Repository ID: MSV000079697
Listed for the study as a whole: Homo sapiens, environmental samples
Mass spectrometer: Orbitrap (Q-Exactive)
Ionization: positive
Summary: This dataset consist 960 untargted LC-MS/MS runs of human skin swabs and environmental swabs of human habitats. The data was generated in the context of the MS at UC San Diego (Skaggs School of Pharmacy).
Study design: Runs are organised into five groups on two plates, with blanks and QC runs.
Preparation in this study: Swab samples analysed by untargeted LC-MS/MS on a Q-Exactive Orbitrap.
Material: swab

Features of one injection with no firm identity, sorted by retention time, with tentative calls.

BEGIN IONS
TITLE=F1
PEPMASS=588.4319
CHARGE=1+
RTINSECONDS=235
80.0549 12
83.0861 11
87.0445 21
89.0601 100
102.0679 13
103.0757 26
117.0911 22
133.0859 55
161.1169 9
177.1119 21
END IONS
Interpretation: Tentative composition C28H62NO11+. The call may need more than this one scan. (p = 0.56).
Possible structures for C28H58O11 [M+NH4]+ (probability): 0.23 CCCCCCCCOCCOCCOCCOCCOCCOCCOCCOCCOCCOCCO | 0.77 not listed
Peaks: 83.0861 = C6H11+ | 87.0445 = C4H7O2+ | 89.0601 = C4H9O2+ | 103.0757 = C5H11O2+ | 117.0911 = C6H13O2+ | 161.1169 = C8H17O3+ | 177.1119 = C8H17O4+

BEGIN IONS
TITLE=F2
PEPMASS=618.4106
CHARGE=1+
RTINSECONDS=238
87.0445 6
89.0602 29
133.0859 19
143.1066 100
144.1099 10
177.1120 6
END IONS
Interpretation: Low-mass fragments fit 89.0602 C4H9O2+, 87.0445 C4H7O2+. Possible markers: 89.0602 (polyethylene glycol unit). Ranked ion formulas (unconfirmed): C34H56N3O7+ 0.15.

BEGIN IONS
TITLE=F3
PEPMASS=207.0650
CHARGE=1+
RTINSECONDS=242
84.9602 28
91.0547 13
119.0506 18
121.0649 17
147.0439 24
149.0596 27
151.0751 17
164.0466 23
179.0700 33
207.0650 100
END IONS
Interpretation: Tentative composition C11H11O4+. (p = 0.81).
Peaks: 91.0547 = C7H7+ (loss of C4H4O4) | 121.0649 = C8H9O+ (loss of C3H2O3) | 147.0439 = C9H7O2+ (loss of C2H4O2) | 149.0596 = C9H9O2+ (loss of C2H2O2) | 151.0751 = C9H11O2+ (loss of C2O2) | 164.0466 = C9H8O3+• | 179.0700 = C10H11O3+ (loss of CO) | 207.0650 = C11H11O4+ (precursor)

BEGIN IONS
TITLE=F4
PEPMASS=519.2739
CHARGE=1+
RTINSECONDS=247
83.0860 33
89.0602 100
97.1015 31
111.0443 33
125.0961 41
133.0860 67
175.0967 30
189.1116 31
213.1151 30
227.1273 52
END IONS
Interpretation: Low-mass fragments fit 125.0961 C8H13O+, 111.0443 C6H7O2+, 97.1015 C7H13+, 89.0602 C4H9O2+, 83.0860 C6H11+. Possible markers: 89.0602 (polyethylene glycol unit).

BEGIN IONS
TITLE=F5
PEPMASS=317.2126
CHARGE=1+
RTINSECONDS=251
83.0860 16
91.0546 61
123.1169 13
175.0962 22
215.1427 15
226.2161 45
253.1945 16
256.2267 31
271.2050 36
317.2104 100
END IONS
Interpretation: Likely formula C20H28O3 ([M+H]+, ion C20H29O3+). (p = 0.81).
Peaks: 83.0860 = C6H11+ | 91.0546 = C7H7+ | 123.1169 = C9H15+ (loss of C11H14O3) | 215.1427 = C15H19O+ (loss of C5H10O2) | 253.1945 = C19H25+ (loss of CH2O2 + H2O) | 271.2050 = C19H27O+ (loss of CH2O2) | 317.2104 = C20H29O3+ (precursor)

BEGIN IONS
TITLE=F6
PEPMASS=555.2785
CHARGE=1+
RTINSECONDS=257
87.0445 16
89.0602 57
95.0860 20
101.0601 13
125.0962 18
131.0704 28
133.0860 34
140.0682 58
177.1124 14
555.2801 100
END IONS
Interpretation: Low-mass fragments fit 131.0704 C6H11O3+, 125.0962 C8H13O+, 101.0601 C5H9O2+, 95.0860 C7H11+, 89.0602 C4H9O2+, 87.0445 C4H7O2+. Possible markers: 89.0602 (polyethylene glycol unit).

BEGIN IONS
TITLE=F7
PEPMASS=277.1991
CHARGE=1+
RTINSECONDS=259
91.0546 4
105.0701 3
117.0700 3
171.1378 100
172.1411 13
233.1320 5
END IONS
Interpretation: [M+H]+ of C14H28O5; a weak lead is 2-[2-(2-hydroxyethoxy)ethoxy]ethyl octanoate, CCCCCCCC(=O)OCCOCCOCCO or something close to it. Class: Fatty Acyls. (p = 0.51).
Possible structures for C14H28O5 [M+H]+ (probability): 0.41 2-[2-(2-hydroxyethoxy)ethoxy]ethyl octanoate, CCCCCCCC(=O)OCCOCCOCCO | 0.04 2-[2-(2-hydroxyethoxy)ethoxy]ethyl 2-ethylhexanoate, CCCCC(CC)C(=O)OCCOCCOCCO | 0.55 not listed
Peaks: 91.0546 = C7H7+ (loss of C7H22O5) | 171.1378 = C10H19O2+ (loss of C4H10O3)

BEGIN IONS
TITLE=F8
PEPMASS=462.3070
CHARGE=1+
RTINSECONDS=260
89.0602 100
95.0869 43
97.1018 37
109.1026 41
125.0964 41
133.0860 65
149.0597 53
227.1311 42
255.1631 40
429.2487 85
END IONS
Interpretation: Low-mass fragments fit 125.0964 C8H13O+, 97.1018 C7H13+, 89.0602 C4H9O2+. Possible markers: 89.0602 (polyethylene glycol unit). Ranked ion formulas (unconfirmed): C23H44NO8+ 0.18.

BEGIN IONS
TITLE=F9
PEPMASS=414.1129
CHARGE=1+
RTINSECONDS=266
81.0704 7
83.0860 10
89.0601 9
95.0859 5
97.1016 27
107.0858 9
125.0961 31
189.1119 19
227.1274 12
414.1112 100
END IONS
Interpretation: Low-mass fragments fit 125.0961 C8H13O+, 107.0858 C8H11+, 97.1016 C7H13+, 95.0859 C7H11+, 89.0601 C4H9O2+, 83.0860 C6H11+, 81.0704 C6H9+. Possible markers: 89.0601 (polyethylene glycol unit).

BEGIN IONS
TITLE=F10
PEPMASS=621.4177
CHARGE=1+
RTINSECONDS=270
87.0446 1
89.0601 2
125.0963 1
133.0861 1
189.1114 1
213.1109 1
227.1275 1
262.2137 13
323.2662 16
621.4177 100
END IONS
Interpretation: The ion is C30H62NaO11+. Another ion of the same compound would help confirm this.

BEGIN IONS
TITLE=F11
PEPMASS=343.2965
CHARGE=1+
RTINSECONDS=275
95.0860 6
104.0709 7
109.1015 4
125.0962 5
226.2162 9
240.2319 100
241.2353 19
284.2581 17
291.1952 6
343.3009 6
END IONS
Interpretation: The ion is C19H39N2O3+. This scan alone may not settle the call. (p = 0.98).
Peaks: 95.0860 = C7H11+ | 104.0709 = C4H10NO2+ | 109.1015 = C8H13+ | 125.0962 = C8H13O+ | 226.2162 = C14H28NO+ (loss of C5H11NO2) | 240.2319 = C15H30NO+ (loss of C4H9NO2) | 284.2581 = C17H34NO2+ (loss of C2H5NO)

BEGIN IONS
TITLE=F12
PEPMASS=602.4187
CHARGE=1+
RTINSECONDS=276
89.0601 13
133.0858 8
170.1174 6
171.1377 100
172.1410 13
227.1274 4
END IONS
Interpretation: Low-mass fragments fit 89.0601 C4H9O2+. Ranked ion formulas (unconfirmed): C39H56NO4+ 0.39.

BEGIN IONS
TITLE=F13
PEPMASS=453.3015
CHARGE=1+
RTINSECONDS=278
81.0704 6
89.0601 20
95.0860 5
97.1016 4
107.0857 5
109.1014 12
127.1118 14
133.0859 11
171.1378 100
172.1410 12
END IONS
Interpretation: Low-mass fragments fit 127.1118 C8H15O+, 109.1014 C8H13+, 89.0601 C4H9O2+, 81.0704 C6H9+. Possible markers: 89.0601 (polyethylene glycol unit).

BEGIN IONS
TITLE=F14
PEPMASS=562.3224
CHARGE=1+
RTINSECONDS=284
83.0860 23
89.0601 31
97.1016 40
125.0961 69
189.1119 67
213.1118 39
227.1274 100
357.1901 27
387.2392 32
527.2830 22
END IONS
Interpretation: Tentative composition C27H48NO11+. The call may need more than this one scan. (p = 0.66).
Peaks: 83.0860 = C6H11+ | 89.0601 = C4H9O2+ | 97.1016 = C7H13+ | 125.0961 = C8H13O+ | 189.1119 = C9H17O4+ | 213.1118 = C11H17O4+ | 227.1274 = C12H19O4+ | 357.1901 = C18H29O7+ | 387.2392 = C20H35O7+ (loss of C7H13NO4) | 527.2830 = C27H43O10+ (loss of H2O + NH3)

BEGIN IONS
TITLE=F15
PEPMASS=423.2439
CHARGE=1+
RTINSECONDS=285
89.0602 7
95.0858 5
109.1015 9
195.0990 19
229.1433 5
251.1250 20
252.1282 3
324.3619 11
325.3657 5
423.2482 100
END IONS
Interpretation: Low-mass fragments fit 109.1015 C8H13+, 95.0858 C7H11+, 89.0602 C4H9O2+. Possible markers: 89.0602 (polyethylene glycol unit).

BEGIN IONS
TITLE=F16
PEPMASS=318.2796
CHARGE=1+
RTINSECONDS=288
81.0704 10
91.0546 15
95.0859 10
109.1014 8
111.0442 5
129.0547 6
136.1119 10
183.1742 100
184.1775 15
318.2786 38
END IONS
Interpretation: Likely formula C21H36NO ([M]+, ion C21H36NO+). (p = 0.78).
Possible structures for C21H36NO [M]+ (probability): 0.13 CCCCCCCCC(=O)CCC[N+](C)(C)Cc1ccccc1 (in silico) | 0.87 not listed
Peaks: 81.0704 = C6H9+ | 91.0546 = C7H7+ | 95.0859 = C7H11+ | 109.1014 = C8H13+ | 136.1119 = C9H14N+ (loss of C12H22O) | 183.1742 = C12H23O+ (loss of C9H13N) | 318.2786 = C21H36NO+ (precursor)

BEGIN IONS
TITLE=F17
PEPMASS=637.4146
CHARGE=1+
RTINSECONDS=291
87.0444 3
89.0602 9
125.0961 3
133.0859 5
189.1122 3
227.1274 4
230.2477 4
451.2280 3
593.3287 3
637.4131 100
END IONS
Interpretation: Likely formula C30H62O12 ([M+Na]+, ion C30H62NaO12+). Another ion of the same compound would help confirm this. (p = 0.72).
Peaks: 87.0444 = C4H7O2+ | 89.0602 = C4H9O2+ | 125.0961 = C8H13O+ | 189.1122 = C9H17O4+ | 227.1274 = C12H19O4+ | 637.4131 = C30H62NaO12+ (precursor)

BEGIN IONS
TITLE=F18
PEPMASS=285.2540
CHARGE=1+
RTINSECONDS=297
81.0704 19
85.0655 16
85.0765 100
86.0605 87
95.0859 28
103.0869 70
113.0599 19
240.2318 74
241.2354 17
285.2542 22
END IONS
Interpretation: Likely formula C16H32N2O2 ([M+H]+, ion C16H33N2O2+). (p = 0.86).
Possible structures for C16H32N2O2 [M+H]+ (probability): 0.16 N-(4-amino-4-oxobutyl)dodecanamide, CCCCCCCCCCCC(=O)NCCCC(N)=O | 0.04 CCCCCCCCCCCC(=O)NCCCNC=O (in silico) | 0.80 not listed
Peaks: 81.0704 = C6H9+ | 85.0655 = C5H9O+ | 85.0765 = C4H9N2+ | 86.0605 = C4H8NO+ (loss of C12H25NO) | 95.0859 = C7H11+ (loss of C9H22N2O2) | 103.0869 = C4H11N2O+ (loss of C12H22O) | 113.0599 = C6H9O2+ (loss of C10H24N2) | 240.2318 = C15H30NO+ (loss of CH3NO) | 285.2542 = C16H33N2O2+ (precursor)

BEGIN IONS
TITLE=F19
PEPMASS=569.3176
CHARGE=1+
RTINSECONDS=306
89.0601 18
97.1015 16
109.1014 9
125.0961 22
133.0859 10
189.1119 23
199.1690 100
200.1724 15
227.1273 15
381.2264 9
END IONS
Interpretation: Low-mass fragments fit 125.0961 C8H13O+, 109.1014 C8H13+, 97.1015 C7H13+, 89.0601 C4H9O2+. Possible markers: 89.0601 (polyethylene glycol unit).

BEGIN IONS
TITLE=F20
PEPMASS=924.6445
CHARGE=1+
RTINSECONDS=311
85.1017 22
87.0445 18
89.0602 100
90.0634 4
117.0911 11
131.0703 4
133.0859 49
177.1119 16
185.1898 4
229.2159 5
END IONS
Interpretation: [M+NH4]+ of C44H90O18; a weak lead is CCCCCCCCCCOCCOCCOCCOCCOCCOCCOCCOCCOCCOCCOCCOCCOCCOCCOCCOCCOCCO or something close to it. (p = 0.52).
Possible structures for C44H90O18 [M+NH4]+ (probability): 0.41 CCCCCCCCCCOCCOCCOCCOCCOCCOCCOCCOCCOCCOCCOCCOCCOCCOCCOCCOCCOCCO | 0.59 not listed
Peaks: 85.1017 = C6H13+ | 87.0445 = C4H7O2+ | 89.0602 = C4H9O2+ | 117.0911 = C6H13O2+ | 131.0703 = C6H11O3+ | 177.1119 = C8H17O4+ | 229.2159 = C14H29O2+

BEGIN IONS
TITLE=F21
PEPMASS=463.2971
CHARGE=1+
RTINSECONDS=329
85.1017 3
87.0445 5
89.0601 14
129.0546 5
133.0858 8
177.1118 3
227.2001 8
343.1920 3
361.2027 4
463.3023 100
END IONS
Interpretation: Low-mass fragments fit 89.0601 C4H9O2+, 87.0445 C4H7O2+, 85.1017 C6H13+. Possible markers: 89.0601 (polyethylene glycol unit).

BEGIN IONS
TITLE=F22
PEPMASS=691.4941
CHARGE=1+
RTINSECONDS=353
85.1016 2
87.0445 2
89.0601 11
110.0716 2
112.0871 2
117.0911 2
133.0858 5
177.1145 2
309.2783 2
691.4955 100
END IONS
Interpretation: [M+Na]+ of C35H72O11; a weak lead is CCCCCCCCCCCCCCCOCCOCCOCCOCCOCCOCCOCCOCCOCCOCCO or something close to it. Class: Organooxygen compounds. Another ion of the same compound would help confirm this. (p = 0.51).
Peaks: 85.1016 = C6H13+ | 87.0445 = C4H7O2+ | 89.0601 = C4H9O2+ | 117.0911 = C6H13O2+ | 309.2783 = C20H37O2+ | 691.4955 = C35H72NaO11+ (precursor)

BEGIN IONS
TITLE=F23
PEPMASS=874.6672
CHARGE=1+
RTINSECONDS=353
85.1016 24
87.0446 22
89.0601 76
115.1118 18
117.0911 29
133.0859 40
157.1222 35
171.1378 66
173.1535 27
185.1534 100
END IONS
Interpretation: Low-mass fragments fit 117.0911 C6H13O2+, 115.1118 C7H15O+, 89.0601 C4H9O2+, 87.0446 C4H7O2+, 85.1016 C6H13+. Possible markers: 89.0601 (polyethylene glycol unit).

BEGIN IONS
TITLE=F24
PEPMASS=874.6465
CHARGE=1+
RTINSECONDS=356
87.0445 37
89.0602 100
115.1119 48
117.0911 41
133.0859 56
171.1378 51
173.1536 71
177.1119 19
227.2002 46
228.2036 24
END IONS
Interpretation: Likely formula C44H88O15 ([M+NH4]+, ion C44H92NO15+). This scan alone may not settle the call. (p = 0.76).
Possible structures for C44H88O15 [M+NH4]+ (probability): 0.16 CCCCCCCCCCCCCCCCCC(=O)OCCOCCOCCOCCOCCOCCOCCOCCOCCOCCOCCOCCOCCO (in silico) | 0.84 not listed
Peaks: 87.0445 = C4H7O2+ | 89.0602 = C4H9O2+ | 115.1119 = C7H15O+ | 117.0911 = C6H13O2+ | 171.1378 = C10H19O2+ | 173.1536 = C10H21O2+ | 177.1119 = C8H17O4+ | 227.2002 = C14H27O2+

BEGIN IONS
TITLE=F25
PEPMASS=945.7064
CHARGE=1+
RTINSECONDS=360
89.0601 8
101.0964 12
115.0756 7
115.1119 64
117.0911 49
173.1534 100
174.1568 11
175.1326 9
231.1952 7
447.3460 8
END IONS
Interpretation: Tentative composition C49H101O16+. Another ion of the same compound would help confirm this. (p = 0.63).
Peaks: 89.0601 = C4H9O2+ | 101.0964 = C6H13O+ | 115.0756 = C6H11O2+ | 115.1119 = C7H15O+ | 117.0911 = C6H13O2+ | 173.1534 = C10H21O2+ | 175.1326 = C9H19O3+ | 231.1952 = C13H27O3+ | 447.3460 = C28H47O4+

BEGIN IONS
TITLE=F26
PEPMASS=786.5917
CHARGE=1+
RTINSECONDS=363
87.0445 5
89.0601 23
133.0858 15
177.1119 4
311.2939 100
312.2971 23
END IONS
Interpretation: [M+NH4]+ of C40H80O13; a weak lead is CCCCCCCCCCCCCCCCCC(=O)OCCOCCOCCOCCOCCOCCOCCOCCOCCOCCOCCO or something close to it. Class: Fatty Acyls. (p = 0.68).
Possible structures for C40H80O13 [M+NH4]+ (probability): 0.68 CCCCCCCCCCCCCCCCCC(=O)OCCOCCOCCOCCOCCOCCOCCOCCOCCOCCOCCO | 0.32 not listed
Peaks: 87.0445 = C4H7O2+ | 89.0601 = C4H9O2+ | 177.1119 = C8H17O4+ | 311.2939 = C20H39O2+

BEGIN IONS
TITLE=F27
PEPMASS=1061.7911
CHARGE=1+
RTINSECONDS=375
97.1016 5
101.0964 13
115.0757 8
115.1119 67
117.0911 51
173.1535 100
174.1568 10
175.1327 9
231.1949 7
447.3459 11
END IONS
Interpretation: Low-mass fragments fit 117.0911 C6H13O2+, 115.1119 C7H15O+, 115.0757 C6H11O2+, 101.0964 C6H13O+, 97.1016 C7H13+.

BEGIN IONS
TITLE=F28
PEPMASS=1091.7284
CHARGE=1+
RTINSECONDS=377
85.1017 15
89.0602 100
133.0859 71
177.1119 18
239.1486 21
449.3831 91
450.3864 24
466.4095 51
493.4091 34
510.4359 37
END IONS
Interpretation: Low-mass fragments fit 89.0602 C4H9O2+, 85.1017 C6H13+. Possible markers: 89.0602 (polyethylene glycol unit).

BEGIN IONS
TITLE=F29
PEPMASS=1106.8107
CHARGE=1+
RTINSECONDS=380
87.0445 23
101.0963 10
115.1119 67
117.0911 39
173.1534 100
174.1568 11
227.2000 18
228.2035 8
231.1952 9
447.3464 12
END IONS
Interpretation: Tentative composition C56H116NO19+. Another ion of the same compound would help confirm this. (p = 0.52).
Peaks: 87.0445 = C4H7O2+ | 101.0963 = C6H13O+ | 115.1119 = C7H15O+ | 117.0911 = C6H13O2+ | 173.1534 = C10H21O2+ | 227.2000 = C14H27O2+ | 231.1952 = C13H27O3+ | 447.3464 = C28H47O4+

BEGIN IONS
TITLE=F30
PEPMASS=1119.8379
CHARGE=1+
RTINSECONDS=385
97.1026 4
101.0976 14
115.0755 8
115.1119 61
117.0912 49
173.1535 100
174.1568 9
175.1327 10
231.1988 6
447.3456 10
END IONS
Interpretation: Low-mass fragments fit 117.0912 C6H13O2+, 115.1119 C7H15O+, 115.0755 C6H11O2+.

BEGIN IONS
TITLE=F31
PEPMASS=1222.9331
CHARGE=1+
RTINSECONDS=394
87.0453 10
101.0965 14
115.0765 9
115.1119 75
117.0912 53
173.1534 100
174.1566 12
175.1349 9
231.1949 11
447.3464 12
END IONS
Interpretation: Low-mass fragments fit 117.0912 C6H13O2+, 115.1119 C7H15O+, 101.0965 C6H13O+.

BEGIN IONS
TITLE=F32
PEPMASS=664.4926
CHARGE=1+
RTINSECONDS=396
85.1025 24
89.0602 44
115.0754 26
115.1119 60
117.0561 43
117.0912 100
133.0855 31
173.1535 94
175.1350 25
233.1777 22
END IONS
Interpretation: Low-mass fragments fit 117.0912 C6H13O2+, 115.1119 C7H15O+, 115.0754 C6H11O2+, 89.0602 C4H9O2+. Possible markers: 89.0602 (polyethylene glycol unit).

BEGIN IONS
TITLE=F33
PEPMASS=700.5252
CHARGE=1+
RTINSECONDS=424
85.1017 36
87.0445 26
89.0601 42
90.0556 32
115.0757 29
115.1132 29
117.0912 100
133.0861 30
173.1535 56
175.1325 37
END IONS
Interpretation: Tentative composition C35H74NO12+. (p = 0.86).
Peaks: 85.1017 = C6H13+ | 87.0445 = C4H7O2+ | 89.0601 = C4H9O2+ | 115.0757 = C6H11O2+ | 117.0912 = C6H13O2+ | 173.1535 = C10H21O2+ | 175.1325 = C9H19O3+

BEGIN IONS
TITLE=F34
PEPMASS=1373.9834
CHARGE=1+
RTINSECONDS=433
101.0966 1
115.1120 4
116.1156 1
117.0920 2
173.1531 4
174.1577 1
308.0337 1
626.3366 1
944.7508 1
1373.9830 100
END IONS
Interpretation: Low-mass fragments fit 115.1120 C7H15O+, 101.0966 C6H13O+.

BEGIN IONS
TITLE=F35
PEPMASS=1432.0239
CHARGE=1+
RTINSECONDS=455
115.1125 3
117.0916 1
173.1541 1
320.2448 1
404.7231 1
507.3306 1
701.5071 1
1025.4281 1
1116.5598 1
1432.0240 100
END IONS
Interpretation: Low-mass fragments fit 173.1541 C10H21O2+, 117.0916 C6H13O2+, 115.1125 C7H15O+.

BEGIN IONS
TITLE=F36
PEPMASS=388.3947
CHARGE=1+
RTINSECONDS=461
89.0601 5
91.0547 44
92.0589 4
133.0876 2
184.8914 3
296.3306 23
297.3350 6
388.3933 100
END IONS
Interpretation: Tentative composition C27H50N+. This scan alone may not settle the call. (p = 0.79).
Peaks: 91.0547 = C7H7+ | 296.3306 = C20H42N+ (loss of C7H8) | 388.3933 = C27H50N+ (precursor)
